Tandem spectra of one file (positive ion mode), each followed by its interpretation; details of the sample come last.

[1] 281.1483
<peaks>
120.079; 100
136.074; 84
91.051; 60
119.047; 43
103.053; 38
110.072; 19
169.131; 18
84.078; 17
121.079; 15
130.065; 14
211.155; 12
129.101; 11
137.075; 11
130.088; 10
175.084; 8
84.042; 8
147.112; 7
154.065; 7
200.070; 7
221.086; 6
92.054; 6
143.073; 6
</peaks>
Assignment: [M+H]+ of C14H20N2O4; a weak lead is Tyrosyl-Valine, CC(C)C(NC(=O)C(N)Cc1ccc(O)cc1)C(=O)O or something close to it. Likely class: Carboxylic acids and derivatives. Estimated probability 0.50. Retention time: 0.7 min.
Annotated peaks: 103.053: C8H7+; 120.079: C8H10N+; 129.101: C6H13N2O+; 130.065: C9H8N+; 136.074: C8H10NO+; 147.112: C6H15N2O2+; 175.084: C10H11N2O+; 200.070: C12H10NO2+

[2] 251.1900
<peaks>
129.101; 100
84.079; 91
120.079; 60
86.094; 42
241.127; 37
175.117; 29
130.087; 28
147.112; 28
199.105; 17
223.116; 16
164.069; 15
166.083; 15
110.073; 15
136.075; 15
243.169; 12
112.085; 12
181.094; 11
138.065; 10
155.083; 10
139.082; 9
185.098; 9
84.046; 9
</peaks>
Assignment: No confident match or formula. Retention time: 0.7 min.

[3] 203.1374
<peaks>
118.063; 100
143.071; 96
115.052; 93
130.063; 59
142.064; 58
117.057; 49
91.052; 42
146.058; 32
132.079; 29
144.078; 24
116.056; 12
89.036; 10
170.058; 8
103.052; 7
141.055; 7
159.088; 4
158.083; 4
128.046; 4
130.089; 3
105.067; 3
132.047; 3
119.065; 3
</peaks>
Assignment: Best ion formula, uncertain: C9H19N2O3+. Retention time: 0.7 min.

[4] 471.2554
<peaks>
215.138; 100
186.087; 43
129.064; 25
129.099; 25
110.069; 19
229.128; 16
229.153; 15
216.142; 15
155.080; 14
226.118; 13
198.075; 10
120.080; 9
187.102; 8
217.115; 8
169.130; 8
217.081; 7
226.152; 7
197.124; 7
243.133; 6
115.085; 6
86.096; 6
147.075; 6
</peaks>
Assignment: Best ion formula, uncertain: C20H35N6O7+. The call may need more than this one scan. Estimated probability 0.60. Retention time: 0.7 min.
Possible structures for C20H34N6O7 [M+H]+ (probability): CC(C)CC(NC(=O)C(CCC(N)=O)NC(=O)C1CCCN1C(=O)C(N)CC(N)=O)C(=O)O (in silico) 0.06; CCC(C)C(NC(=O)C(CCC(N)=O)NC(=O)C1CCCN1C(=O)C(N)CC(N)=O)C(=O)O (in silico) 0.04; something else 0.90
Annotated peaks: 86.096: C5H12N+; 115.085: C5H11N2O+; 120.080: C8H10N+; 129.064: C5H9N2O2+; 147.075: C5H11N2O3+; 155.080: C7H11N2O2+; 186.087: C7H12N3O3+; 215.138: C10H19N2O3+; 226.118: C10H16N3O3+; 229.128: C9H17N4O3+; 229.153: C11H21N2O3+

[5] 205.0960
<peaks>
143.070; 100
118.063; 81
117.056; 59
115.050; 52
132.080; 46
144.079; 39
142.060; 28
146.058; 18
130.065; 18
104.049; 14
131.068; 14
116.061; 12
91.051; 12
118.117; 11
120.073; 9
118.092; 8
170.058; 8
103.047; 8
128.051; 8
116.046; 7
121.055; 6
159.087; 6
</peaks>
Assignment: Likely formula C11H12N2O2 ([M+H]+, ion C11H13N2O2+). Likely class: Indoles and derivatives. A better scan would help confirm this. Estimated probability 0.80. Retention time: 2.3 min.
Possible structures for C11H12N2O2 [M+H]+ (probability): Tryptophan, NC(Cc1c[nH]c2ccccc12)C(=O)O 0.13; something else 0.87
Annotated peaks: 91.051: C2H7N2O2+; 104.049: C7H6N+; 115.050: C4H7N2O2+; 116.061: C9H8+•; 117.056: C8H7N+•; 130.065: C9H8N+; 132.080: C9H10N+; 144.079: C10H10N+; 170.058: C11H8NO+

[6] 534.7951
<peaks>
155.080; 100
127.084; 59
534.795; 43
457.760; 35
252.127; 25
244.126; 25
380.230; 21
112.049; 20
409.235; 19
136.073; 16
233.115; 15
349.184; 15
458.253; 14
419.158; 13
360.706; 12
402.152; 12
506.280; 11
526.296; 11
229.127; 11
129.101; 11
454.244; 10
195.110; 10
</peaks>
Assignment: Small ions: 112.049 C4H6N3O+. Retention time: 2.7 min.

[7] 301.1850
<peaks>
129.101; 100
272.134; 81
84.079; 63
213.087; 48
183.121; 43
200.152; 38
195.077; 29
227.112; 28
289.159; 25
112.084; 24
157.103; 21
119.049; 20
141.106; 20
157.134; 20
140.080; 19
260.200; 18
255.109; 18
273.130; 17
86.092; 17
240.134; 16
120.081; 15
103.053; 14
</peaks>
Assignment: Small ions: 84.079 C5H10N+. Often a marker: 84.079 (lysine or pipecolate immonium); isomers are possible. Retention time: 2.7 min.

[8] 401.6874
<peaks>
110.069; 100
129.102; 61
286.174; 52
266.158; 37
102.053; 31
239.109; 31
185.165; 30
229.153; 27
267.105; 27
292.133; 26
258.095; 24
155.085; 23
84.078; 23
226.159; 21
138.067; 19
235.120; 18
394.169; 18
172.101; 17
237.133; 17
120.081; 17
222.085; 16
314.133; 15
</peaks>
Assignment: Small ions: 155.085 C12H11+, 102.053 C4H8NO2+. Retention time: 2.8 min.

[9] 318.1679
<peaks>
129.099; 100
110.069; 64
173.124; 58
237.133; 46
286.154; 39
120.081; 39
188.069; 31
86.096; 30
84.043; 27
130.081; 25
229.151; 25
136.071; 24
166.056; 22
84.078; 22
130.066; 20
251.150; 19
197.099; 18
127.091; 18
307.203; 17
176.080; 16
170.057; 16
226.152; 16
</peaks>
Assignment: Small ions: 120.081 C8H10N+, 86.096 C5H12N+, 84.043 C4H6NO+. Often a marker: 120.081 (phenylalanine immonium), 86.096 (leucine or isoleucine immonium), 84.043 (glutamate or glutamine fragment); isomers are possible. Retention time: 2.8 min.

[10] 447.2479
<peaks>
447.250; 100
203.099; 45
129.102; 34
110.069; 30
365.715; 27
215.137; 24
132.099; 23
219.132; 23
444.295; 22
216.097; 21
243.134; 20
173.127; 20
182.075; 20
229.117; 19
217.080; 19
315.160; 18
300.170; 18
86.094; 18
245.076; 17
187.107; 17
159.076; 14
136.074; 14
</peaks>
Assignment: Small ions: 129.102 C6H13N2O+. Retention time: 2.8 min.

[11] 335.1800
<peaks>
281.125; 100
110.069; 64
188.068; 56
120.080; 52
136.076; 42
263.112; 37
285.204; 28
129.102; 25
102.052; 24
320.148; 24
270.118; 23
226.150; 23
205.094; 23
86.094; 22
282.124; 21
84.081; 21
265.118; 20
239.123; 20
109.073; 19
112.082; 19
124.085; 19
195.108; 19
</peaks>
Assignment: Small ions: 129.102 C6H13N2O+, 120.080 C8H10N+, 84.081 C5H10N+. Often a marker: 120.080 (phenylalanine immonium), 84.081 (lysine or pipecolate immonium); isomers are possible. Retention time: 2.8 min.

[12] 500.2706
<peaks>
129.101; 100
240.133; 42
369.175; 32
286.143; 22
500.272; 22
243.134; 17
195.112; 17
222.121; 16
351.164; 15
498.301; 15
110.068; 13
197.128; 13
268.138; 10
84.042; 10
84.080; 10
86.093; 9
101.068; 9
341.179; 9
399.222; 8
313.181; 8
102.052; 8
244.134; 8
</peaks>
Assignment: Best ion formula, uncertain: C22H38N5O8+. Estimated probability 0.54. Retention time: 2.8 min.
Annotated peaks: 84.080: C5H10N+; 129.101: C6H13N2O+; 195.112: C10H15N2O2+; 197.128: C10H17N2O2+; 222.121: C11H16N3O2+; 240.133: C11H18N3O3+; 341.179: C15H25N4O5+; 351.164: C16H23N4O5+; 369.175: C16H25N4O6+; 399.222: C18H31N4O6+; 500.272: C22H38N5O8+ (precursor)

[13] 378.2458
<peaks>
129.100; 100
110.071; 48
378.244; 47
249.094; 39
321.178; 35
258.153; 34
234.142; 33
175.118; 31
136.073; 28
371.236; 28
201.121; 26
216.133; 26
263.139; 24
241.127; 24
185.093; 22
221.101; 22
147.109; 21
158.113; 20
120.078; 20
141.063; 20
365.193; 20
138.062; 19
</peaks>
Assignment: Not annotated. Retention time: 2.8 min.

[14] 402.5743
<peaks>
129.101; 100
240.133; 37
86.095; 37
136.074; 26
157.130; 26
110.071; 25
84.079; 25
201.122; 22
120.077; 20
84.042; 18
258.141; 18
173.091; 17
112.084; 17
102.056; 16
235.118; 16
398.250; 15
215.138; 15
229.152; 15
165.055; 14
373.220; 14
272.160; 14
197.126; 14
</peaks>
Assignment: Small ions: 86.095 C5H12N+. Often a marker: 86.095 (leucine or isoleucine immonium); isomers are possible. Retention time: 2.8 min.

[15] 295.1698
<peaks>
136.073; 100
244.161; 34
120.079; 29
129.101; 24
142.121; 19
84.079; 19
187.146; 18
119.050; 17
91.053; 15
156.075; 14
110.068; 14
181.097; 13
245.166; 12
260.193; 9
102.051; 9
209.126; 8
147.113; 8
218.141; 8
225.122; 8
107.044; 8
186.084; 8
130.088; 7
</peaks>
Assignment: Small ions: 91.053 C7H7+. Retention time: 2.8 min.

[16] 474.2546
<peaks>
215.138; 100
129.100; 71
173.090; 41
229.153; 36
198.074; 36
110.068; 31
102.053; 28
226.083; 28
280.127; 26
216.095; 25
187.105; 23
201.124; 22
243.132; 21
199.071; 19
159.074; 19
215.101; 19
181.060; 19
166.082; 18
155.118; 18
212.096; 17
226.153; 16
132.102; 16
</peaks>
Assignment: Best ion formula, uncertain: C20H36N5O8+. A better scan would help confirm this. Estimated probability 0.68. Retention time: 2.9 min.
Annotated peaks: 102.053: C4H8NO2+; 129.100: C6H13N2O+; 132.102: C6H14NO2+; 173.090: C7H13N2O3+; 181.060: C8H9N2O3+; 199.071: C8H11N2O4+; 201.124: C12H15N3+•; 215.101: C9H15N2O4+; 215.138: C10H19N2O3+; 216.095: C8H14N3O4+; 226.153: C11H20N3O2+; 229.153: C11H21N2O3+; 243.132: C11H19N2O4+; 280.127: C13H18N3O4+

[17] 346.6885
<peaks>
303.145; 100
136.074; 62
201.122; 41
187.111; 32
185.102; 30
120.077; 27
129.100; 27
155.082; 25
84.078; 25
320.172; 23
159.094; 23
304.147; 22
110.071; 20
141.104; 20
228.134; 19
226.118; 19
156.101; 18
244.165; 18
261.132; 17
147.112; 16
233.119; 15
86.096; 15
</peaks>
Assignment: Small ions: 86.096 C5H12N+. Often a marker: 86.096 (leucine or isoleucine immonium); isomers are possible. Retention time: 2.9 min.

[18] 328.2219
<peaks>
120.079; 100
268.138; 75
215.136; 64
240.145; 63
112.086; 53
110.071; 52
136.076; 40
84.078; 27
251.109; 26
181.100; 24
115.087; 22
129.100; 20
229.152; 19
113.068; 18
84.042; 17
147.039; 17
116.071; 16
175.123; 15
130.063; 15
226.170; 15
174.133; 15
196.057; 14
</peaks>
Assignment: Best ion formula, uncertain: C16H30N3O4+. The call may need more than this one scan. Estimated probability 0.61. Retention time: 2.9 min.
Possible structures for C16H29N3O4 [M+H]+ (probability): Ile-Pro-Val, CCC(C)C(N)C(=O)N1CCCC1C(=O)NC(C(=O)O)C(C)C 0.15; Leu-Pro-Val, CC(C)CC(N)C(=O)N1CCCC1C(=O)NC(C(=O)O)C(C)C 0.07; something else 0.78
Annotated peaks: 110.071: C5H8N3+; 112.086: C5H10N3+; 120.079: C8H10N+; 129.100: C6H13N2O+; 130.063: C9H8N+; 136.076: C8H10NO+; 147.039: C4H7N2O4+; 181.100: C14H13+; 215.136: C10H19N2O3+; 229.152: C11H21N2O3+; 240.145: C12H20N2O3+•; 268.138: C13H20N2O4+•

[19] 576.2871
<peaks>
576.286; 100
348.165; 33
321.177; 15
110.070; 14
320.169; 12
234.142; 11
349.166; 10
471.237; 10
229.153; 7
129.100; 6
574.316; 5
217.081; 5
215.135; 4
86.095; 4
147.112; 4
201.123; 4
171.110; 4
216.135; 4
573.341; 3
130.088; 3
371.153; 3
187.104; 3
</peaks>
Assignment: Small ions: 86.095 C5H12N+. Retention time: 2.9 min.

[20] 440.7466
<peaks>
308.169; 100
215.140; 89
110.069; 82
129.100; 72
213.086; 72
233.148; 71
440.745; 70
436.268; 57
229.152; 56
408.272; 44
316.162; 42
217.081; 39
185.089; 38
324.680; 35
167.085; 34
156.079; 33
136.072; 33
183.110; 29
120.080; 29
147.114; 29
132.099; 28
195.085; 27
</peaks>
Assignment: Small ions: 120.080 C8H10N+. Often a marker: 120.080 (phenylalanine immonium); isomers are possible. Retention time: 2.9 min.

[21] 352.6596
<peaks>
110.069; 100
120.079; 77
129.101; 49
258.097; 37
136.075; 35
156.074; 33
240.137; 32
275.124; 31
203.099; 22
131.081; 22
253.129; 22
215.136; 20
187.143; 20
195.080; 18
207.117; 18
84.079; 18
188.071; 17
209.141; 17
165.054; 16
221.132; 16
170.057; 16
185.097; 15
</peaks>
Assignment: Small ions: 84.079 C5H10N+. Often a marker: 84.079 (lysine or pipecolate immonium); isomers are possible. Retention time: 2.9 min.

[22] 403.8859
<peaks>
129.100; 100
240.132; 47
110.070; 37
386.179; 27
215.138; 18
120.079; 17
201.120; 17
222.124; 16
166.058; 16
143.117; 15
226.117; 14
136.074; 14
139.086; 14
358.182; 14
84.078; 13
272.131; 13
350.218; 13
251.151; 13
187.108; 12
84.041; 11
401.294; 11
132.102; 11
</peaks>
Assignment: Small ions: 132.102 C6H14NO2+, 120.079 C8H10N+. Often a marker: 120.079 (phenylalanine immonium); isomers are possible. Retention time: 2.9 min.

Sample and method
Source: Homo sapiens
Acquired on: maXis
Preparation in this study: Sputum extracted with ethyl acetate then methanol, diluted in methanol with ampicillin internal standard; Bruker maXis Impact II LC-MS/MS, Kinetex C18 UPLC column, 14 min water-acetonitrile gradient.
This injection: clinical group: cystic fibrosis; method: Bruker maXis Impact II, C18 reversed-phase LC-MS/MS; extract: ethyl acetate and methanol; material: sputum
Project: Longitudinal CF Sputum Samples
